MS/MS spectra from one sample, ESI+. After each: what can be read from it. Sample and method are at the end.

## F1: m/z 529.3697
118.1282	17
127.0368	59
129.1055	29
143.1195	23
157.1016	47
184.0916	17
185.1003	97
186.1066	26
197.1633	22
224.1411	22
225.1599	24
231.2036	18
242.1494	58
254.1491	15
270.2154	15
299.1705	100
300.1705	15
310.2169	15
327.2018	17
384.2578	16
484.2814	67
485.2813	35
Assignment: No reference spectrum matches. No confident formula. By mass alone: 157.1016 C12H13+, 143.1195 C7H15N2O+. Elutes at 3.7 min.

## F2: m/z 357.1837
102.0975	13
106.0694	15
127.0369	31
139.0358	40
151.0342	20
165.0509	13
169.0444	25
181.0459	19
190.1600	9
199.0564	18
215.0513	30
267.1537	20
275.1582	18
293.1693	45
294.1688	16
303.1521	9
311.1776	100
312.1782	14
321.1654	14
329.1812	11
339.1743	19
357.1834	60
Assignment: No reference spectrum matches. No confident formula. Neutral losses: H2O to 339.1743, 2 H2O to 321.1654, CH2O2 + H2O to 293.1693. Elutes at 3.7 min.

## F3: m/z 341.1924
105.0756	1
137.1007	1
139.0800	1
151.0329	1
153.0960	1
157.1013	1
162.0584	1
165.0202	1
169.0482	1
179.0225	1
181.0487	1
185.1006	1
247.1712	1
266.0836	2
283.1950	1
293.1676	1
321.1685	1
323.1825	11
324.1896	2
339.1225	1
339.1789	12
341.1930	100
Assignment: Likely formula C16H30O6 ([M+Na]+, ion C16H30NaO6+). Elutes at 3.7 min.

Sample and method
Sample origin: Trachymyrmex septentrionalis fungus garden with Trichoderma
Mass spectrometer: impact
Material: fungus garden
Extract: dichloromethane-methanol 2:1
Title: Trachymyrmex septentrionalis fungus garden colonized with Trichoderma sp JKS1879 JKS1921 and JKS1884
